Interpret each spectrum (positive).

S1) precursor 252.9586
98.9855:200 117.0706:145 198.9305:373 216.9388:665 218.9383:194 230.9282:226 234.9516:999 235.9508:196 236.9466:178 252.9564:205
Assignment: Reads as inorganic or metal-containing ion. RT 193 s.

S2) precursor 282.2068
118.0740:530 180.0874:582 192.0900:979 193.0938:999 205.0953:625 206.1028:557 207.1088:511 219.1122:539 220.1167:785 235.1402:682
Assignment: Best ion formula, uncertain: C16H28NO3+. Some main peaks are unassigned, so the spectrum may be mixed. RT 275 s.

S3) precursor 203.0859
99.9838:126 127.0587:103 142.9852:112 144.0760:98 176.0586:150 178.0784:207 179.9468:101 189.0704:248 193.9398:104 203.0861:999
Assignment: Best ion formula, uncertain: C16H11+. RT 275 s.

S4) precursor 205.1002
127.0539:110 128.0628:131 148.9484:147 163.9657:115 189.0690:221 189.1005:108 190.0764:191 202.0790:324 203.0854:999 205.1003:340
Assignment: Precursor loses C6H6 to 127.0539. Low-mass fragments fit 127.0539 C10H7+. RT 278 s.

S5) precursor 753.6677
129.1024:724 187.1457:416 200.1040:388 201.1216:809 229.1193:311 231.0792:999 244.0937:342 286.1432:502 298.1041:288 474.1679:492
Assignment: Not annotated. RT 415 s.

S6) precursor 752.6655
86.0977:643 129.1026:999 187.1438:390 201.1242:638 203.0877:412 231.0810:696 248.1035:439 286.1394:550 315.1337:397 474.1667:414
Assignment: Low-mass fragments fit 129.1026 C6H13N2O+. RT 449 s.

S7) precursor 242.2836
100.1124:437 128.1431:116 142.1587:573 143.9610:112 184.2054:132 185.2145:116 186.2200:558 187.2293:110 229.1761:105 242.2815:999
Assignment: Precursor loses C4H8 to 186.2200. Low-mass fragments fit 142.1587 C9H20N+, 128.1431 C8H18N+, 100.1124 C6H14N+. RT 699 s.

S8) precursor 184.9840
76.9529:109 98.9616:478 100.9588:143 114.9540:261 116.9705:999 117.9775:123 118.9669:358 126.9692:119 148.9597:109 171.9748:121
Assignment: Reads as inorganic or metal-containing ion. RT 755 s.

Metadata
Study organism: Rattus norvegicus
Instrument: maXis
Study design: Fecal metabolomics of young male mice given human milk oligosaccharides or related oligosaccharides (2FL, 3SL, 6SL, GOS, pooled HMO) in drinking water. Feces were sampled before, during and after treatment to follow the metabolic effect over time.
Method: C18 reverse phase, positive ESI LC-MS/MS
